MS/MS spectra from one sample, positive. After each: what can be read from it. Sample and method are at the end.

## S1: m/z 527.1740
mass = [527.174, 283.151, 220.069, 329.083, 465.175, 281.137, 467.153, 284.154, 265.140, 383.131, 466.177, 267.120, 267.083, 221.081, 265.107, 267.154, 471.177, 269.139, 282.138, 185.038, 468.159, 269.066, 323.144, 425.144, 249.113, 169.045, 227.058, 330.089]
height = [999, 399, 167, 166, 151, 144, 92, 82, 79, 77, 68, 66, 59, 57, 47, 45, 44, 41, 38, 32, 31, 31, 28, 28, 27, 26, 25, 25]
label = ["precursor", "C13H24NaO5+", "C10H13NaO4+•", "C12H18NaO9+ loss of C10H14O4", "C21H30NaO10+ loss of CH2O3", "", "C20H28NaO11+ loss of C2H4O2", "", "C13H22NaO4+", "", "", "C12H20NaO5+", "C11H16NaO6+", "C12H13O4+", "", "", "", "C14H21O5+", "", "", "", "C12H13O7+", "C15H24NaO6+", "", "C14H17O4+", "", "", ""]
Interpretation: Ion C22H32NaO13+, likely [M+Na]+ of C22H32O13; structure open. Retention time: 204 s.
Chance of each structure for C22H32O13 [M+Na]+: COc1cc(CC(O)CO)ccc1OC1OC(COC(=O)CC(C)(O)CC(=O)O)C(O)C(O)C1O (in silico) 0.10; something else 0.90

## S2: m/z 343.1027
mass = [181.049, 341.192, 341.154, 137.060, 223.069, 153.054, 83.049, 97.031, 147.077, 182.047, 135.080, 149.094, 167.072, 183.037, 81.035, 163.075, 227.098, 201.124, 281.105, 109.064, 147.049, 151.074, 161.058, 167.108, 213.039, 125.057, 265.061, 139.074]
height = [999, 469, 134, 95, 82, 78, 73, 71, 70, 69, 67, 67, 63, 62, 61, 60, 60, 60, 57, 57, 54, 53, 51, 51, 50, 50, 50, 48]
label = ["C9H9O4+ loss of C6H10O5", "", "", "C8H9O2+", "", "C8H9O3+ loss of C7H10O6", "C5H7O+", "", "", "", "C9H11O+", "", "", "", "C5H5O+", "C10H11O2+ loss of C5H8O7", "", "", "", "C7H9O+", "", "C9H11O2+ loss of C6H8O7", "", "C10H15O2+ loss of C5H4O7", "C9H9O6+ loss of C6H10O3", "", "", "C8H11O2+"]
Interpretation: Ion C15H19O9+, likely [M+H]+ of C15H18O9; structure open. Retention time: 206 s.

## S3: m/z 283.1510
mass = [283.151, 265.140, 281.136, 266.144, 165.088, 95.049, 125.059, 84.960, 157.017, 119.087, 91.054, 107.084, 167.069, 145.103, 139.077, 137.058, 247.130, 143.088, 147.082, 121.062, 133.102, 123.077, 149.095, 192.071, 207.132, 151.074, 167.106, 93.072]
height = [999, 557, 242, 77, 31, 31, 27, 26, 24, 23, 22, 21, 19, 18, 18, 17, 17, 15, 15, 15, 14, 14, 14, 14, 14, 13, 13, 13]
label = ["precursor", "C13H22NaO4+ loss of H2O", "", "", "C8H14NaO2+ loss of C5H10O3", "C6H7O+ loss of C7H17NaO4", "C7H9O2+ loss of C6H15NaO3", "", "", "", "", "", "", "", "", "", "", "", "", "", "", "", "", "", "", "", "", ""]
Interpretation: Tentative composition C13H24NaO5+. Possibly formed in the source. Retention time: 202 s.

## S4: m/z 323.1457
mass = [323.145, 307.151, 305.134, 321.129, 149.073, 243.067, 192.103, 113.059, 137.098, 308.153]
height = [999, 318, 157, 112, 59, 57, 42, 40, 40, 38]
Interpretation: Tentative composition C15H24NaO6+. This scan alone may not settle the call. Retention time: 198 s.

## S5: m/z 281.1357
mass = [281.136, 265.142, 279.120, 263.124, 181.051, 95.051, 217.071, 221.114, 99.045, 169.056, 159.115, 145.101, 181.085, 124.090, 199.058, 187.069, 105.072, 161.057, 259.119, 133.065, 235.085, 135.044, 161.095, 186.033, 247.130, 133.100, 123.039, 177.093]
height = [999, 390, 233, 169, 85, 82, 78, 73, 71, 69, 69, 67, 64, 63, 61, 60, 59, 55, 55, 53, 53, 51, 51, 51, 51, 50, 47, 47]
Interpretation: Precursor loses H2O to 263.124, C2H4O2 to 221.114. By mass alone: 145.101 C11H13+, 99.045 C5H7O2+. Retention time: 219 s.

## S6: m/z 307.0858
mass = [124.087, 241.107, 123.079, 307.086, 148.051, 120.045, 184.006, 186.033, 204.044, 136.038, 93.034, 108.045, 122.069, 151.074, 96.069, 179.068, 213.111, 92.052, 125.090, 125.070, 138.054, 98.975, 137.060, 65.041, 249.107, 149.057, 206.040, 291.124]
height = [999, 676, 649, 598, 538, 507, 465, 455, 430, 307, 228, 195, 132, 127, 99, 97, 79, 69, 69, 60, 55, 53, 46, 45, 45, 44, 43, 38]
label = ["C6H10N3+ (piece *Nc1nc(C)cc(C)n1)", "C13H13N4O+ loss of H2O2S", "C6H9N3+•", "precursor", "C7H6N3O+ loss of C6H9NO2S", "C7H6NO+ (piece *c1ccc(NC=O)cc1)", "C7H6NO3S+ (piece *S(=O)(=O)c1ccc(NC=O)cc1)", "C6H8N3O2S+ (piece *S(=O)(=O)Nc1nc(C)cc(C)n1)", "C6H10N3O3S+ loss of C7H5N", "C7H6NO2+ loss of C6H9N3OS", "C6H5O+", "C6H6NO+ loss of C7H9N3O2S", "", "C7H9N3O+•", "", "", "", "C3H10NS+", "", "C6H9N2O+ loss of C7H6N2O2S", "C7H8NO2+ loss of C6H7N3OS", "", "C8H9O2+ loss of C5H6N4OS", "", "", "", "", ""]
Interpretation: [M+H]+ of C13H14N4O3S, probably Cc1cc(C)nc(NS(=O)(=O)c2ccc(NC=O)cc2)n1. Class: Benzene and substituted derivatives. Retention time: 197 s.
Chance of each structure for C13H14N4O3S [M+H]+: Cc1cc(C)nc(NS(=O)(=O)c2ccc(NC=O)cc2)n1 0.72; something else 0.28

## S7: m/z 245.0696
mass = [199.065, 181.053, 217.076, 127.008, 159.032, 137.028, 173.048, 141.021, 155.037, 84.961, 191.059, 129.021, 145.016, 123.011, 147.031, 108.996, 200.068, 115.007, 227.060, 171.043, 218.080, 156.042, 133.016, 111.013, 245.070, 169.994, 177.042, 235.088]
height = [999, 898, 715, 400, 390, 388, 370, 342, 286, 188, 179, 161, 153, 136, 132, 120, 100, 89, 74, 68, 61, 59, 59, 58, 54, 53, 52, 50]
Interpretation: Precursor loses CH2O2 to 199.065, CH2O2 + H2O to 181.053. Formula candidates: C7H19O5P2+ 0.15; C8H13N4O3S+ 0.08. Retention time: 69 s.

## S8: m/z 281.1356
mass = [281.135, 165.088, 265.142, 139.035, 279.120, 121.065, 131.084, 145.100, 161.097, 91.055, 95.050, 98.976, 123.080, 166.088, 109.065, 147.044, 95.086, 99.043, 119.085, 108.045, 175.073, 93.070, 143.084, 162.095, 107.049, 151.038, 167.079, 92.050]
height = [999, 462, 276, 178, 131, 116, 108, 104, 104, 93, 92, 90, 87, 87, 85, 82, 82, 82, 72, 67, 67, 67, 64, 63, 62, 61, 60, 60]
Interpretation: Tentative composition C10H21N2O7+. This spectrum alone may not be enough to confirm it. Retention time: 225 s.

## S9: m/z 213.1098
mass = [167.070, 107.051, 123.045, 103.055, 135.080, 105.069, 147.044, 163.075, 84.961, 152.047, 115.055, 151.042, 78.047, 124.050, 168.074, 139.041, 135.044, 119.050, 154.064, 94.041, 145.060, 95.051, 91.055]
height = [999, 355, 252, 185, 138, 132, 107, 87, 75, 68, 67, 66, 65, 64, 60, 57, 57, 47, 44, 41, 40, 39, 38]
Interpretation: No annotation. Retention time: 184 s.

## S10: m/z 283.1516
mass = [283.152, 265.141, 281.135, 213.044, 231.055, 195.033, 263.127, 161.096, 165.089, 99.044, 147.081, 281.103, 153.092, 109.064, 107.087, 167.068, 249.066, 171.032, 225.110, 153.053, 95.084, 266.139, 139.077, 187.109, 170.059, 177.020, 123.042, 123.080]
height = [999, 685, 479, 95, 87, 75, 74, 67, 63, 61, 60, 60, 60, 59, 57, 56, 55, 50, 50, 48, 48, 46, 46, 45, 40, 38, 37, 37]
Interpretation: Tentative composition C13H24NaO5+. Retention time: 216 s.

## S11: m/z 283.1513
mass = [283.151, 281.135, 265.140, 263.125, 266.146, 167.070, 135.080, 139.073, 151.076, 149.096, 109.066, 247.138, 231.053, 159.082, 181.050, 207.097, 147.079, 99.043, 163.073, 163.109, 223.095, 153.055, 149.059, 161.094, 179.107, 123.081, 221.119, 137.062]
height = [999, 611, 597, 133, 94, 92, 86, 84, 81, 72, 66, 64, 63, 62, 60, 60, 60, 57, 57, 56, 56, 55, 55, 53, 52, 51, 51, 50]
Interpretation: Tentative composition C13H24NaO5+. This scan alone may not settle the call. Retention time: 217 s.

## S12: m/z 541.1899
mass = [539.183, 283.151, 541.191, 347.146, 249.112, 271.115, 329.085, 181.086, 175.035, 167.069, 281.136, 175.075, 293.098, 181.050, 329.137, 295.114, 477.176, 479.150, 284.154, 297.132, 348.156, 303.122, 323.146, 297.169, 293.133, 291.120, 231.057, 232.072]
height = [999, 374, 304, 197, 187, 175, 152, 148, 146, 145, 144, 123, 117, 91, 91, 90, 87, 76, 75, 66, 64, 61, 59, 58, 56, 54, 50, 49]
label = ["", "C13H24NaO5+", "precursor", "C17H24NaO6+ loss of C6H10O7", "", "C11H20NaO6+", "", "C10H13O3+", "C8H8NaO3+", "C9H11O3+", "", "C11H11O2+", "", "C9H9O4+", "C17H22NaO5+", "", "C22H30NaO10+ loss of CH2O2 + H2O", "C21H28NaO11+ loss of C2H6O2", "", "", "", "", "C15H24NaO6+", "", "C23H17+", "C14H20NaO5+", "", ""]
Interpretation: Ion C23H34NaO13+, likely [M+Na]+ of C23H34O13; structure open. This scan alone may not settle the call. Retention time: 216 s.
Chance of each structure for C23H34O13 [M+Na]+: COc1cc(CCCO)cc(OC)c1OC1OC(COC(=O)CC(C)(O)CC(=O)O)C(O)C(O)C1O (in silico) 0.13; something else 0.87

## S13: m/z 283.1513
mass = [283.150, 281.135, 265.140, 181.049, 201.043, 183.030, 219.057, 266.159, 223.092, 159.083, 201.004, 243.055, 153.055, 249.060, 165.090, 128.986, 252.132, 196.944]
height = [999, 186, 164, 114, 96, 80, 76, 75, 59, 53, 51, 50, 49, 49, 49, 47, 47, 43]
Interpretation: Tentative composition C13H24NaO5+. This scan alone may not settle the call. Retention time: 179 s.

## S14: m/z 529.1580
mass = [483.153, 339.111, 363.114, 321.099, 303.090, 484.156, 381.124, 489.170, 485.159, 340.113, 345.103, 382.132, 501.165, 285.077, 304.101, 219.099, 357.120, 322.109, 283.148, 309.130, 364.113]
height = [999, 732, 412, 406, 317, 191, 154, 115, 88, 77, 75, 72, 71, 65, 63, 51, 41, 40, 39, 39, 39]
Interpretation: Precursor loses CH2O2 to 483.153. Formula candidates: C24H25N4O10+ 0.18. Retention time: 159 s.

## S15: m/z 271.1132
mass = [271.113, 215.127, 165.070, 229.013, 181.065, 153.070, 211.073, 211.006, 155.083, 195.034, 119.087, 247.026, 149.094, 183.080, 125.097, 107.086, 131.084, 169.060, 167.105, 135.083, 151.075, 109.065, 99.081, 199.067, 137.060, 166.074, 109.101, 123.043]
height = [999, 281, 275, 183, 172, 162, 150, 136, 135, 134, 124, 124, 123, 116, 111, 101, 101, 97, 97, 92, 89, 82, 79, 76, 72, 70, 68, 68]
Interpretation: By mass alone: 109.101 C8H13+, 107.086 C8H11+. Retention time: 214 s.

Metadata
Source: Homo sapiens
Mass spectrometer: maXis
Preparation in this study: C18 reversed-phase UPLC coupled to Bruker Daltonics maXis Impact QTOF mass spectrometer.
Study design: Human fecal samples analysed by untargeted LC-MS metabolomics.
Material: feces
Method: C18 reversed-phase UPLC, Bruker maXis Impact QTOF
Study: ONR - Human- QTOF
MassIVE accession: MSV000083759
